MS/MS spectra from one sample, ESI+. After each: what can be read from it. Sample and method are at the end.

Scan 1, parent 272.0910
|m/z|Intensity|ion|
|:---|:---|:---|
|272.090|72.51|C15H14NO4+ (precursor)|
|270.277|3.28||
|269.087|5.28||
|266.949|2.91||
|258.070|13.66||
|257.171|5.10||
|257.069|100.00||
|256.064|4.01||
|254.076|6.01||
|249.984|3.46||
|248.064|4.19||
|245.211|4.92||
|242.925|10.38||
|242.040|4.19||
|242.014|6.01||
|241.083|3.10||
|230.996|4.74||
|229.071|17.31||
|220.998|4.37||
|214.049|11.29|C12H8NO3+ (C3H6O lost)|
|213.040|3.46||
|211.058|7.83||
|207.018|3.46||
|197.026|4.01||
|183.068|7.47||
|182.053|4.19||
|173.130|4.19||
|145.064|2.73||
-> Ion formula probably C15H14NO4+. A better scan would help confirm this. (p = 0.82). It comes off at 4.4 min.

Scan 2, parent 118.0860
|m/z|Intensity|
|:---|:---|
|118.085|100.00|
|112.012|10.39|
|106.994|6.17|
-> Ion formula probably C5H12NO2+. A better scan would help confirm this. It comes off at 4.4 min.

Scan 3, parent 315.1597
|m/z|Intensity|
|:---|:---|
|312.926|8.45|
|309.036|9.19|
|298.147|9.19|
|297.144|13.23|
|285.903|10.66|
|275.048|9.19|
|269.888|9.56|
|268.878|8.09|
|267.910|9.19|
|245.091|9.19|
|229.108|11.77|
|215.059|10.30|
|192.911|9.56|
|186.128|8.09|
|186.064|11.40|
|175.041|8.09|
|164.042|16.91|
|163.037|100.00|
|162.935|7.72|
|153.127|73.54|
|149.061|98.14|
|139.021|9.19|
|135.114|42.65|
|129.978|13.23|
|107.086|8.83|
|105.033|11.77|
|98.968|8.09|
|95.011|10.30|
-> C19H23O4+; most likely C19H22O4 as [M+H]+. No structure assigned. Some main peaks are unassigned, so the spectrum may be mixed. It comes off at 4.4 min.

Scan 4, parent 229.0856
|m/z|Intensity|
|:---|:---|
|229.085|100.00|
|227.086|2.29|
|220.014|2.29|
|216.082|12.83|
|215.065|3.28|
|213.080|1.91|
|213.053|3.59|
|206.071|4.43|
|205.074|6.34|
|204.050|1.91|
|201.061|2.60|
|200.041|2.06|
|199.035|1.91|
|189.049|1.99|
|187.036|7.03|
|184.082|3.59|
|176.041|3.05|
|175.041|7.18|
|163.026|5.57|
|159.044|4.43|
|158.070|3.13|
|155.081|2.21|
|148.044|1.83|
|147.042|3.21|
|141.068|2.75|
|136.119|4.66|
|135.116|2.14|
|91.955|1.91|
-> Ion formula probably C14H13O3+. It comes off at 4.4 min.

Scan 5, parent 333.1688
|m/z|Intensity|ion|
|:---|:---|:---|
|315.156|4.56|C19H23O4+ (H2O lost)|
|312.927|3.58||
|298.149|6.84||
|297.150|15.20|C19H21O3+ (2 H2O lost)|
|270.864|3.04||
|266.128|3.15||
|203.115|3.80||
|201.050|5.00||
|189.053|2.61||
|187.032|3.37||
|175.041|9.55||
|173.067|4.78||
|164.039|7.82||
|163.038|100.00|C9H7O3+|
|154.135|5.97||
|153.126|49.29|C10H17O+|
|149.058|12.27|C9H9O2+|
|136.115|5.10||
|135.144|2.71||
|135.117|52.44|C10H15+|
|131.051|3.69||
|119.051|2.50||
|109.102|11.29|C8H13+|
|107.080|7.39||
|94.073|3.58||
|93.070|9.12|C7H9+|
|91.053|2.61||
|81.070|7.28|C6H9+|
-> Tentatively Marmin, CC(=CCOc1ccc2ccc(=O)oc2c1)CCC(O)C(C)(C)O (C19H24O5, [M+H]+). (p = 0.62). It comes off at 4.4 min.
Ranked candidates for C19H24O5 [M+H]+: 0.62 Marmin, CC(=CCOc1ccc2ccc(=O)oc2c1)CCC(O)C(C)(C)O | 0.38 not listed

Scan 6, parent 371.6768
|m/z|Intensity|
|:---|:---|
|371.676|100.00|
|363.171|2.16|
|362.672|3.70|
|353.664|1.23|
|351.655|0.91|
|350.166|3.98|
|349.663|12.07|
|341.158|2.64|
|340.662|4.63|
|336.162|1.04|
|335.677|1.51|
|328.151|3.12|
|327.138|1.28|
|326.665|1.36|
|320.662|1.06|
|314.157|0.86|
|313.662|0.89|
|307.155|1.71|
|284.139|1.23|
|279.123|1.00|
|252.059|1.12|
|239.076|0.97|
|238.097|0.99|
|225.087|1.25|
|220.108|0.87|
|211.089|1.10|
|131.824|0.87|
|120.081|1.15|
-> Precursor loses H2O to 353.664. Fragments with one fitting formula: 120.081 C8H10N+. It comes off at 4.5 min.

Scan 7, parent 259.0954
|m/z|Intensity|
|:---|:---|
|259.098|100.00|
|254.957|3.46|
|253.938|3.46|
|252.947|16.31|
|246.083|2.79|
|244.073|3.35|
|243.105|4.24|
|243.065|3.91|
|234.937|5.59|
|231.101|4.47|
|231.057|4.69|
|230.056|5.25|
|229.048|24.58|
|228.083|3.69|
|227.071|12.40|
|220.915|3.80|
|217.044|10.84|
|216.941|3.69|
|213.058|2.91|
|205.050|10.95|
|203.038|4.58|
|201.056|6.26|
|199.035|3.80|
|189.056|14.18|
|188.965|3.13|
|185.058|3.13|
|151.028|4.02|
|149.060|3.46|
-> Ion formula probably C15H15O4+. It comes off at 4.5 min.

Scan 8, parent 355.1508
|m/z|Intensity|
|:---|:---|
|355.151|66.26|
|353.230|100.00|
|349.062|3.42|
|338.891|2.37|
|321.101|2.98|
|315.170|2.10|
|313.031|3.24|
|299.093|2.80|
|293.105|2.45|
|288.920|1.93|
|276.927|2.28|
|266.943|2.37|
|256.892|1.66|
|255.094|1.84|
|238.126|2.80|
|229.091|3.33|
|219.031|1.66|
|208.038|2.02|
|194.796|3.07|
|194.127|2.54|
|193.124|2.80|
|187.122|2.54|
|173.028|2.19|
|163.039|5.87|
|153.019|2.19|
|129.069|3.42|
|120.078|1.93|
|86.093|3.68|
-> The ion is C19H24NaO5+. Another ion of the same compound would help confirm this. Some main peaks are unassigned, so the spectrum may be mixed. It comes off at 4.5 min.

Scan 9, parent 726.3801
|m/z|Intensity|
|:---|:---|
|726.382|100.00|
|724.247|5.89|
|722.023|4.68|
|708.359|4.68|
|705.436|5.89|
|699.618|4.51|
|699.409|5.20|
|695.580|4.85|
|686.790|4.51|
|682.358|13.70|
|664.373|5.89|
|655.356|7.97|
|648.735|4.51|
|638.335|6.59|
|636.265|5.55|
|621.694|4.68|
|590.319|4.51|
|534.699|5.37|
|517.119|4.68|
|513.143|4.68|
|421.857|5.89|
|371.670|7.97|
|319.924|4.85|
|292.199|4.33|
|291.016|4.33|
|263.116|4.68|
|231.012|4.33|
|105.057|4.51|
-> Ion formula probably C34H53N7NaO9+. A better scan would help confirm this. It comes off at 4.5 min.

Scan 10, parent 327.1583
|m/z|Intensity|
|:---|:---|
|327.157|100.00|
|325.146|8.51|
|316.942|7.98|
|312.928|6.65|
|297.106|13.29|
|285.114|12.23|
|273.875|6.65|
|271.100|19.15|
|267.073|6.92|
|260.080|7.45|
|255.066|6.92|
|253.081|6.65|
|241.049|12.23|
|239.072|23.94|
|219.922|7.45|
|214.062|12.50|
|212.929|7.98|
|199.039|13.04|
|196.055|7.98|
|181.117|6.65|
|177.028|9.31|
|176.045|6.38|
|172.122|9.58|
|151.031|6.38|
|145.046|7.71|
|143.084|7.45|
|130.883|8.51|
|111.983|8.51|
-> Ion formula probably C20H23O4+. It comes off at 4.6 min.

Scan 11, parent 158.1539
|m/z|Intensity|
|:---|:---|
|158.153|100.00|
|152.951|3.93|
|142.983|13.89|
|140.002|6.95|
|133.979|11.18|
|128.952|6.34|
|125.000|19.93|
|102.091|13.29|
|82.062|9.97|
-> Ion formula probably C9H20NO+. It comes off at 4.6 min.

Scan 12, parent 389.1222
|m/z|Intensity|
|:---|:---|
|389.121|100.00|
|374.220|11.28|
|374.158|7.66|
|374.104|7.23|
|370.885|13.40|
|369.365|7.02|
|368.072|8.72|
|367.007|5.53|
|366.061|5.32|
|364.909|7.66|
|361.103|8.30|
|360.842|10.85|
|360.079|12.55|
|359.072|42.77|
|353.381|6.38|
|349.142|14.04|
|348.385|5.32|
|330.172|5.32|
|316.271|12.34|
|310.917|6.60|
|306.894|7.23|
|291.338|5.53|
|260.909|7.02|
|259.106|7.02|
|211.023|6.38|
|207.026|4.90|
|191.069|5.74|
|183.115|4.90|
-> The ion is C20H21O8+. A better scan would help confirm this. It comes off at 4.6 min.

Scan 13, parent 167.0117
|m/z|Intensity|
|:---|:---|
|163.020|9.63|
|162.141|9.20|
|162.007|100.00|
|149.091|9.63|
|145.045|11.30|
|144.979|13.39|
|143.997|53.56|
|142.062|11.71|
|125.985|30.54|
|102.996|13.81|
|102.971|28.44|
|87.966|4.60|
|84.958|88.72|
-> Likely calcium adduct ion: CaC5H7N2O2+. (p = 0.86). It comes off at 4.6 min.

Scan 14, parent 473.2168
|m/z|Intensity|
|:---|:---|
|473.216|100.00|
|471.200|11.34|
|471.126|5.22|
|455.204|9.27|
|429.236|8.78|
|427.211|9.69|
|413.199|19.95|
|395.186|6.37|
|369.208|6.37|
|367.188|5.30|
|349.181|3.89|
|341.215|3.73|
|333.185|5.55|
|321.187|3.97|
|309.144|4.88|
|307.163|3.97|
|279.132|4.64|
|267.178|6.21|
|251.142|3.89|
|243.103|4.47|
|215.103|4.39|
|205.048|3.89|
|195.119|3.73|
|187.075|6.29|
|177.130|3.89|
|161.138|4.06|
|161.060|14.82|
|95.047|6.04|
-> Ion formula probably C26H33O8+. It comes off at 4.6 min.

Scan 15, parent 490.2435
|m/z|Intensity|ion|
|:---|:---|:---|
|490.242|12.61|C26H36NO8+ (precursor)|
|474.220|27.37||
|473.214|100.00|C26H33O8+ (NH3 lost)|
|455.207|25.10|C26H31O7+ (H2O + NH3 lost)|
|429.230|14.00||
|428.850|6.93||
|427.220|8.20||
|414.204|11.47||
|411.207|19.04||
|395.189|7.44||
|393.206|9.20|C25H29O4+ (CH7NO4 lost)|
|370.209|7.69||
|369.207|13.11|C23H29O4+|
|368.201|6.18||
|339.201|9.33||
|321.182|6.93|C22H25O2+|
|261.137|7.31||
|260.071|6.81|C17H10NO2+|
|253.127|7.06|C10H21O7+|
|223.121|7.44||
|215.112|6.43||
|205.052|7.95||
|189.128|6.30|C13H17O+|
|175.075|15.14|C11H11O2+|
|162.063|7.31||
|161.095|5.93|C11H13O+|
|161.059|21.06|C10H9O2+|
|95.050|9.20|C6H7O+|
-> Likely CC1(C)OC2CC(=O)OCC23C1CC(O)C1(C)C3CCC2(C)C(c3ccoc3)OC(=O)C3OC321 (C26H32O8, [M+NH4]+). (p = 0.71). It comes off at 4.6 min.
Ranked candidates for C26H32O8 [M+NH4]+: 0.71 CC1(C)OC2CC(=O)OCC23C1CC(O)C1(C)C3CCC2(C)C(c3ccoc3)OC(=O)C3OC321 | 0.29 not listed

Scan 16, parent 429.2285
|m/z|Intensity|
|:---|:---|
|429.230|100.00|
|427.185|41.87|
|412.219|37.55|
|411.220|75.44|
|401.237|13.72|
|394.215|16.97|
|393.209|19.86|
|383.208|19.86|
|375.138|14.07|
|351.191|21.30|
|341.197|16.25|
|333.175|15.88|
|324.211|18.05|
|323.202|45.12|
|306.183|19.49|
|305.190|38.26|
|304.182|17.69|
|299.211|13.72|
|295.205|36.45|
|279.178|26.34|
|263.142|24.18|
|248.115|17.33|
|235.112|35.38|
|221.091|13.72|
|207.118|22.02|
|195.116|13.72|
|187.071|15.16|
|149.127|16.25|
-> Precursor loses 2 H2O to 393.209. Fragments with one fitting formula: 149.127 C6H17N2O2+. It comes off at 4.6 min.

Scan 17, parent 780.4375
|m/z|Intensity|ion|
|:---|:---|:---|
|780.443|100.00|C39H58N9O8+ (precursor)|
|777.401|26.32||
|776.397|20.35||
|752.446|4.91|C38H58N9O7+ (CO lost)|
|748.399|9.59||
|709.394|5.97||
|668.353|5.85||
|667.360|8.31||
|652.368|5.85||
|624.374|5.50||
|581.339|7.48||
|560.045|5.26||
|526.290|6.08||
|525.270|6.90||
|510.317|8.77||
|497.313|5.03||
|482.312|5.62||
|468.264|7.60||
|398.232|5.15||
|397.223|22.80||
|384.234|6.90||
|301.164|4.91||
|285.139|13.10||
|284.138|37.89||
|272.168|6.43||
|256.143|25.73|C15H18N3O+|
|159.093|5.15||
|125.069|9.70||
-> C39H58N9O8+; most likely C39H57N9O8 as [M+H]+. No structure assigned. Likely class: Carboxylic acids and derivatives. A better scan would help confirm this. (p = 0.83). It comes off at 4.8 min.

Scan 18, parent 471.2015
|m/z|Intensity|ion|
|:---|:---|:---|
|471.200|100.00|C26H31O8+ (precursor)|
|427.206|11.58||
|426.196|7.13||
|425.191|74.17|C25H29O6+ (CH2O2 lost)|
|414.847|7.13||
|411.182|7.57|C24H27O6+ (C2H4O2 lost)|
|407.182|8.69|C25H27O5+ (CH2O2 + H2O lost)|
|392.862|7.57||
|391.177|8.47||
|383.189|11.58||
|363.193|6.90|C24H27O3+|
|350.869|7.13||
|339.196|8.24|C22H27O3+|
|329.094|7.35||
|306.166|12.70||
|233.098|7.79||
|231.112|9.13||
|229.123|9.13|C15H17O2+|
|219.127|6.90||
|191.125|7.13||
|191.067|8.47||
|187.134|7.13||
|175.119|6.90||
|175.076|10.47||
|171.124|9.13||
|169.067|9.13||
|161.058|53.66|C10H9O2+|
|157.103|8.69||
-> Tentatively Limonin, CC1(C)OC2CC(=O)OCC23C1CC(=O)C1(C)C3CCC2(C)C(c3ccoc3)OC(=O)C3OC321 (C26H30O8, [M+H]+). (p = 0.59). It comes off at 4.8 min.
Ranked candidates for C26H30O8 [M+H]+: 0.59 Limonin, CC1(C)OC2CC(=O)OCC23C1CC(=O)C1(C)C3CCC2(C)C(c3ccoc3)OC(=O)C3OC321 | 0.13 CC1(C)OC2CC(=O)OCC23C1CC(=O)C1(C)C3CCC2(C)C(c3ccco3)OC(=O)C3OC321 | 0.05 CC1(O)CC2CC(=O)OCC23C1CC(=O)C1(C)C3CCC2(C)C(c3ccoc3)OC(=O)C3OC321 | 0.04 CC1(C)OC2CCC(=O)OC23C1CC(=O)C1(C)C3CCC2(C)C(c3ccoc3)OC(=O)C3OC321 | 0.03 CC1(C)OC2CC(=O)OCC23C1C(=O)CC1(C)C3CCC2(C)C(c3ccoc3)OC(=O)C3OC321 | 0.16 not listed

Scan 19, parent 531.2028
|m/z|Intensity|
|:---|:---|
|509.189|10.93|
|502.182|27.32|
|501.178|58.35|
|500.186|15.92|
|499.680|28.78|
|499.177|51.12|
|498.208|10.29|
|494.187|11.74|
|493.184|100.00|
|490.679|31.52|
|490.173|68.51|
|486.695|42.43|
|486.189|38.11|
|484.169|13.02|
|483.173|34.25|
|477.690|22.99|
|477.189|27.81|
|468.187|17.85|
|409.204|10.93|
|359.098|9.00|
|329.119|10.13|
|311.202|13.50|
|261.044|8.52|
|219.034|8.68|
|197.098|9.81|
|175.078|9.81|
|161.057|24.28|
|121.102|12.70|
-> Precursor loses CH4O to 499.177. Fragments with one fitting formula: 121.102 C9H13+. It comes off at 4.8 min.

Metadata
Source: Citrus sinensis
Mass spectrometer: maXis 4G
Preparation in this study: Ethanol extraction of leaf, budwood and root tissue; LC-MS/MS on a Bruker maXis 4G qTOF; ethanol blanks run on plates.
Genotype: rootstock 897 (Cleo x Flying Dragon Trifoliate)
Setting: orchard grove
Extract: ethanol
Strain: Ruby Red scion
Disease rating: 4
Material: Budwood
Health: Sick
Data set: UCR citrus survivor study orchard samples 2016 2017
